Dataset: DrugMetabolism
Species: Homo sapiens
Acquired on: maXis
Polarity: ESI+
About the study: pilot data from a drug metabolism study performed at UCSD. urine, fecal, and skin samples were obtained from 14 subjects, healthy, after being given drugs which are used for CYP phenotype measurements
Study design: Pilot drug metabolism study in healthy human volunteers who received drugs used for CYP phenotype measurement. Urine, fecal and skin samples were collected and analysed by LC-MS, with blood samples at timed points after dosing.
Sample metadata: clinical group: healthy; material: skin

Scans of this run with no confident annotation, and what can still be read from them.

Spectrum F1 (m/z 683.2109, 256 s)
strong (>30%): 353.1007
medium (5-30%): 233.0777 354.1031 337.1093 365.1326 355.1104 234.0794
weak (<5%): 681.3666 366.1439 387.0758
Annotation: Ion C36H36NaO12+, likely [2M+Na]+ of C18H18O6; structure open. Another ion of the same compound would help confirm this.

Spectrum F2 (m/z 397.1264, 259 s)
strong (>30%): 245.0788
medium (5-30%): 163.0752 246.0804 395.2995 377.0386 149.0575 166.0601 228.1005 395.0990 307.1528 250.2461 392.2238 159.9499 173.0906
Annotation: Tentative composition C20H22NaO7+. A better scan would help confirm this.

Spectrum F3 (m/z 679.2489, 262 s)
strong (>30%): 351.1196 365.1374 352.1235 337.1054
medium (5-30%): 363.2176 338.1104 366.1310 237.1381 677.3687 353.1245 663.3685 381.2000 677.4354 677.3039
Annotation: Ion C38H40NaO10+, likely [2M+Na]+ of C19H20O5; structure open. Another ion of the same compound would help confirm this.

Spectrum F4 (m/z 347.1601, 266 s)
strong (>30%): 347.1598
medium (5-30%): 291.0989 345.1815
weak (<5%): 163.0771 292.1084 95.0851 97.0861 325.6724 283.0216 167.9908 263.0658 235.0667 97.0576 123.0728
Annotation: Tentative composition C14H29NaO6P+. A better scan would help confirm this.

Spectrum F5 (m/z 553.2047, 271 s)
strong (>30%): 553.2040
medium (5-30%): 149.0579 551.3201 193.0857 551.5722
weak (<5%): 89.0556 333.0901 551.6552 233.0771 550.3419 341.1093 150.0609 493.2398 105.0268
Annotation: Peaks explained: 333.0901 C15H18NaO7+, 193.0857 C11H13O3+. Tentative composition C28H34NaO10+.
Structure candidates for C28H34O10 [M+Na]+, most likely first: bis[2-(2-benzoyloxyethoxy)ethyl] hexanedioate, O=C(CCCCC(=O)OCCOCCOC(=O)c1ccccc1)OCCOCCOC(=O)c1ccccc1 0.14 | something else 0.86

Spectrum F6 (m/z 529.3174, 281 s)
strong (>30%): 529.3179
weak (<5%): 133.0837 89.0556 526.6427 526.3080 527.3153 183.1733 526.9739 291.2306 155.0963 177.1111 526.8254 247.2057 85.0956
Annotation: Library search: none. No formula scored well.

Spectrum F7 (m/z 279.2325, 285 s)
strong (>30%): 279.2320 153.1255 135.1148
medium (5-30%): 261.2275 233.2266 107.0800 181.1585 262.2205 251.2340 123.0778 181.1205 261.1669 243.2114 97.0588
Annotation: Tentative composition C18H31O2+.

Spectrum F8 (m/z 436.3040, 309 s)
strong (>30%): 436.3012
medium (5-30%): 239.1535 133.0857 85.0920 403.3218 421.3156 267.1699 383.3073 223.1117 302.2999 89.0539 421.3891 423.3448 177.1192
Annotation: The ion is C23H43NNaO5+. Another ion of the same compound would help confirm this.

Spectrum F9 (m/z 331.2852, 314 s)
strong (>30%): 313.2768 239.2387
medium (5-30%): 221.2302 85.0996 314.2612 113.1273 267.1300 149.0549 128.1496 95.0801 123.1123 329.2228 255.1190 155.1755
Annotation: Tentative composition C19H39O4+.

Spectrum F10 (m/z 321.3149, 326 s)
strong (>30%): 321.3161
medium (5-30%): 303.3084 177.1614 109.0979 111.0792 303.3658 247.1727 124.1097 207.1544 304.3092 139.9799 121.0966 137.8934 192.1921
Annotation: Tentative composition C22H41O+. A better scan would help confirm this.

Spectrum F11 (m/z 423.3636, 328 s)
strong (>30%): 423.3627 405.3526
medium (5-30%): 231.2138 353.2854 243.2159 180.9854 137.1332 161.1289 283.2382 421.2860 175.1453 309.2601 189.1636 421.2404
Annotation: Tentative composition C30H47O+. A better scan would help confirm this.

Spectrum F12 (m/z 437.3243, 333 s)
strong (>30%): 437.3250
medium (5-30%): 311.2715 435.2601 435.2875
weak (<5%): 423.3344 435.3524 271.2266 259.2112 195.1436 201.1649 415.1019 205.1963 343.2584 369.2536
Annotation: Tentative composition C24H46NaO5+. Another ion of the same compound would help confirm this.

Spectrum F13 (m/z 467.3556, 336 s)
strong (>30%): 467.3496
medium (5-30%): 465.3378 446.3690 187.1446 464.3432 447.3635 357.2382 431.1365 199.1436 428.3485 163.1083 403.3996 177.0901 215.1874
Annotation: Tentative composition C31H47O3+. A better scan would help confirm this.

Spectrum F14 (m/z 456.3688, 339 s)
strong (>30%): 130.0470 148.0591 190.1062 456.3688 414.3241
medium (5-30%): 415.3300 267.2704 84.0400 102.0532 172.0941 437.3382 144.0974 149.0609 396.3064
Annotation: Fragment formulas: 190.1062 C8H16NO4+, 148.0591 C5H10NO4+, 102.0532 C4H8NO2+. Ion C26H50NO5+, likely [M+H]+ of C26H49NO5; structure open.

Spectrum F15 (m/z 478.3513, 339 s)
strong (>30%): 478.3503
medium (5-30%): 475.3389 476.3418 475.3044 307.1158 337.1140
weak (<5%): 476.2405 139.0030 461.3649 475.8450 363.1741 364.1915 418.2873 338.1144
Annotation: The ion is C26H49NNaO5+. Another ion of the same compound would help confirm this.

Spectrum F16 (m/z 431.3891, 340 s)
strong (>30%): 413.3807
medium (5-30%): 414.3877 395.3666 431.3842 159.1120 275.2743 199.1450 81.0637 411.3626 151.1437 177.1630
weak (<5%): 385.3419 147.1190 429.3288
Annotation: Fragments: 395.3666 C29H47+, 275.2743 C20H35+. Tentative composition C29H51O2+.

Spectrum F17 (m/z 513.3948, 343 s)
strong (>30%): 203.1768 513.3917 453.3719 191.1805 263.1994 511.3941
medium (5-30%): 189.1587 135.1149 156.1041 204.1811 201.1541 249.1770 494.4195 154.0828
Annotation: The ion is C33H53O4+.

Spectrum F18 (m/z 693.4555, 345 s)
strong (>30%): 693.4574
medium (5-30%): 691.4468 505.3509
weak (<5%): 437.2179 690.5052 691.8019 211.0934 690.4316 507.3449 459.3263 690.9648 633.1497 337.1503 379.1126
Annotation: The ion is C37H66NaO10+. Another ion of the same compound would help confirm this.

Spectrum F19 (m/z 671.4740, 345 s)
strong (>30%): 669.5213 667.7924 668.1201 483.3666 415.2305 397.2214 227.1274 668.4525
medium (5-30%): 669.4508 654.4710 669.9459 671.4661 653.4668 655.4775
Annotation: Tentative composition C37H67O10+. A better scan would help confirm this.

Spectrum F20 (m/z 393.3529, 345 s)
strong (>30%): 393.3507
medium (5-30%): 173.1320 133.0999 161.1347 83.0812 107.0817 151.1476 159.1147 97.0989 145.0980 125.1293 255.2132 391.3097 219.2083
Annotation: The ion is C29H45+. A better scan would help confirm this.

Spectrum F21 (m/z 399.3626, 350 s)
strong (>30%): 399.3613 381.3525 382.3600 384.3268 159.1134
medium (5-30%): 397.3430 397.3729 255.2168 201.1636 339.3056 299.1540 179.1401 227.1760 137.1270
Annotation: Tentative composition C28H47O+.

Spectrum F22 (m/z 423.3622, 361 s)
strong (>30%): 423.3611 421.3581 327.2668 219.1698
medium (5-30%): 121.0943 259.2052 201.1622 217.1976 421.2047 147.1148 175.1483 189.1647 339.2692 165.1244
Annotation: Tentative composition C30H47O+. A better scan would help confirm this.

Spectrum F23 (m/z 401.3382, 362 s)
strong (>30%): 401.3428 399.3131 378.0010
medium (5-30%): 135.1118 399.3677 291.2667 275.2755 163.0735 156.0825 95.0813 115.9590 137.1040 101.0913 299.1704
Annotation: Tentative composition C27H45O2+. A better scan would help confirm this.

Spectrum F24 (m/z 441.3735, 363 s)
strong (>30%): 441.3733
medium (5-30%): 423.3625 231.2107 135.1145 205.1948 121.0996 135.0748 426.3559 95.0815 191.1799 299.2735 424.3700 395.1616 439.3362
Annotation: Peaks explained: 423.3625 C30H47O+, 231.2107 C17H27+, 205.1948 C15H25+, 121.0996 C9H13+. The ion is C30H49O2+.

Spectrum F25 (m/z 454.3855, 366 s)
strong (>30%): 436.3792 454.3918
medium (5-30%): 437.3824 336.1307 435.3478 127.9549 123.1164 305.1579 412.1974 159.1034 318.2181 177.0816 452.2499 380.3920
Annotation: Tentative composition C27H52NO4+. A better scan would help confirm this.

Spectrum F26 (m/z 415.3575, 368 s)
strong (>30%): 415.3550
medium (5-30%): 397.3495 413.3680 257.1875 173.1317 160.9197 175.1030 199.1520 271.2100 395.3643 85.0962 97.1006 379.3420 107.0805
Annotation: Tentative composition C28H47O2+.

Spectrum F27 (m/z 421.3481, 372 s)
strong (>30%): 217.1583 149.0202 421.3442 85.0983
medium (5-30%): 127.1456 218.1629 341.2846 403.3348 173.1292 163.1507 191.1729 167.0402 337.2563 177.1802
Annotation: Tentative composition C30H45O+. A better scan would help confirm this.

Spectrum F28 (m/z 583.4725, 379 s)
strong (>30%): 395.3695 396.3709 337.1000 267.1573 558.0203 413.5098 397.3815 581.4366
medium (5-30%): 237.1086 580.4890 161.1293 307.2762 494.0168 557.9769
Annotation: Tentative composition C38H63O4+. A better scan would help confirm this.

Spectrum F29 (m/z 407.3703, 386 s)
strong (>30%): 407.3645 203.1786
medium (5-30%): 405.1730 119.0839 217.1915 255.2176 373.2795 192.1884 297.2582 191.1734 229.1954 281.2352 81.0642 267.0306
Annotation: The ion is C30H47+. A better scan would help confirm this.
